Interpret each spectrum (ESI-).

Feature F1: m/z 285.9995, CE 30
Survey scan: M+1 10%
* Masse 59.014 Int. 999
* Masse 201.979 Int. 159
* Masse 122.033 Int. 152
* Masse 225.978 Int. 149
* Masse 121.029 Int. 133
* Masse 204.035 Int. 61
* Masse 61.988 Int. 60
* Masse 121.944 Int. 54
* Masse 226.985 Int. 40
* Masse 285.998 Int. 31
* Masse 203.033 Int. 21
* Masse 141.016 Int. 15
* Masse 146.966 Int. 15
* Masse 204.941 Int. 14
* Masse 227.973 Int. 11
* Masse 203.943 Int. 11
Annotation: Losses from the precursor: C2H4O2 to 225.978. It comes off at 23.7 min.

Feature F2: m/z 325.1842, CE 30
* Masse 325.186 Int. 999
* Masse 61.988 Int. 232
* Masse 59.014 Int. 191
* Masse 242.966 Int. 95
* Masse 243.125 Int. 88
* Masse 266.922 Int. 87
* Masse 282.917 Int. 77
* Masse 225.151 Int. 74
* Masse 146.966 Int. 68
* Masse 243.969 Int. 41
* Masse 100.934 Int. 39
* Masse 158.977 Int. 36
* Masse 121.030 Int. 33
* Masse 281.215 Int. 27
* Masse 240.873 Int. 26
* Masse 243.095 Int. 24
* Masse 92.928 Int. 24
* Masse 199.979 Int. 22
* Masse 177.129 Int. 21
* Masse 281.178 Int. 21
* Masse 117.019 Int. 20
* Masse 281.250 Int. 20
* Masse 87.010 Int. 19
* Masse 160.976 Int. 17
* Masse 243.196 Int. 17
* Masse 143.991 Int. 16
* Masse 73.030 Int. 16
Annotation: No confident match or formula. The spectrum may be mixed. It comes off at 23.7 min.

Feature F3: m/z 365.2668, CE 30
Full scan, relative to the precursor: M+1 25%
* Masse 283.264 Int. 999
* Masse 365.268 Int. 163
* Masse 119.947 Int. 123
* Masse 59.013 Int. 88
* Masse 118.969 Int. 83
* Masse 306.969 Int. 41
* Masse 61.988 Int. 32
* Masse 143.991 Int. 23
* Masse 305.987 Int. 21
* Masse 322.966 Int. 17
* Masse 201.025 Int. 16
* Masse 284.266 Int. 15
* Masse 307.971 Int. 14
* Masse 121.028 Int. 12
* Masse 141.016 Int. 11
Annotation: Ion formula probably C20H38NaO4-. Another ion of the same compound would help confirm this. It comes off at 23.7 min.

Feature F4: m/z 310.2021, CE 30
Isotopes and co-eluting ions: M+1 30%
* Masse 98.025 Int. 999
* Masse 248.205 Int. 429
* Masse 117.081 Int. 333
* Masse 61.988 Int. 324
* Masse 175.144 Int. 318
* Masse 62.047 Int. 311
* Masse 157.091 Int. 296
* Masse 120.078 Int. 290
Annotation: Composition C17H28NO4-; not identified further. A better scan would help confirm this. It comes off at 23.6 min.

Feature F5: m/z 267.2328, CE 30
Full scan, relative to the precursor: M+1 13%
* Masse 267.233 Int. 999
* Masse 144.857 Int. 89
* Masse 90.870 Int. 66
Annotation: Ion formula probably C17H31O2-. A better scan would help confirm this. It comes off at 23.7 min.

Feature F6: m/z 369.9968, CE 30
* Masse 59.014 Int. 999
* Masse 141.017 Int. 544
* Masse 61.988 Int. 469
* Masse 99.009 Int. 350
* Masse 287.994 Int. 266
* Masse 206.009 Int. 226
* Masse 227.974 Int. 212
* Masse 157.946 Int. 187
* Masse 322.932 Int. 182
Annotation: Probably not a sample metabolite as such: magnesium adduct ion, MgC16H9NO6Cl-. The spectrum may be mixed. It comes off at 23.6 min.

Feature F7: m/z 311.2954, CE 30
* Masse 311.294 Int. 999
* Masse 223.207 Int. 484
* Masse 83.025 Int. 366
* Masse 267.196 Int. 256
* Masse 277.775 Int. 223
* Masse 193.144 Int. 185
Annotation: Ion formula probably C20H39O2-. The spectrum may be mixed. It comes off at 23.7 min.

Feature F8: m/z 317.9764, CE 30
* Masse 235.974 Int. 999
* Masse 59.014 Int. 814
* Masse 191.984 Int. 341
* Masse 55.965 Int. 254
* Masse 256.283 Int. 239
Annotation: Probably not a sample metabolite as such: salt cluster ion, C6H11NO8PNaK-. A better scan would help confirm this. It comes off at 23.6 min.

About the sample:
Organism or sample type: Caenorhabditis elegans
MS platform: Thermo Orbitrap ID-X Tribrid
Run details: material: whole worms (day 1 adults); time: day 1 adult; medium: NGM plates with OP50, 51 mM NaCl; method: negative mode lipidomics, C18; genotype: osm-8(dr170) mutant; chromatography: Reversed phase; Thermo Accucore Vanquish C18+ UHPLC (100 x 2.1mm, 1.5um)
Title: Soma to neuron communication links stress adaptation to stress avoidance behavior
